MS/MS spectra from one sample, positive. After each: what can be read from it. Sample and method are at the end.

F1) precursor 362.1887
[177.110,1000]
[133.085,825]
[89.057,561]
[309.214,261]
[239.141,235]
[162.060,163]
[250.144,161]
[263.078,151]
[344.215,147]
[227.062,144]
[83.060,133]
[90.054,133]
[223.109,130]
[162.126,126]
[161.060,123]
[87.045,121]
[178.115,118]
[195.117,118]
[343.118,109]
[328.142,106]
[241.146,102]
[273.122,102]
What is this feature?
Low-mass fragments fit 90.054 C3H8NO2+, 87.045 C4H7O2+. No confident formula. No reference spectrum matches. Eluted at 186 s.

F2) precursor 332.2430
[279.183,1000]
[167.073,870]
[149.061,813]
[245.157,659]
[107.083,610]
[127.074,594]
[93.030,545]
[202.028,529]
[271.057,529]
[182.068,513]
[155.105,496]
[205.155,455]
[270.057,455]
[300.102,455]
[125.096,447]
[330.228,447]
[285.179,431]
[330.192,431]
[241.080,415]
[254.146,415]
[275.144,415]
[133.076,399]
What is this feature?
Tentative composition C17H34NO5+. Some main peaks are unassigned, so the spectrum may be mixed. Eluted at 225 s.

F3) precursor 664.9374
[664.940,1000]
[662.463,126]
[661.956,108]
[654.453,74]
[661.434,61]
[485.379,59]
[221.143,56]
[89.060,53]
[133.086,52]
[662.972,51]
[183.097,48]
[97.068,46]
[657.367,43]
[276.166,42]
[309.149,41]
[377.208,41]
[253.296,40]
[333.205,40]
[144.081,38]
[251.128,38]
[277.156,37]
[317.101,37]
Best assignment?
Low-mass fragments fit 144.081 C10H10N+, 89.060 C4H9O2+. Often a marker: 89.060 (polyethylene glycol unit); isomers are possible. No confident formula. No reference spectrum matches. Eluted at 494 s.

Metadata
Source: Homo sapiens
Acquired on: maXis
Preparation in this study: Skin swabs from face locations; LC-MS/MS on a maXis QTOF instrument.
Material: facial skin swab
Treatment: Colgate facial cleanser
Time: day 1, 0 hours after first use
Dataset: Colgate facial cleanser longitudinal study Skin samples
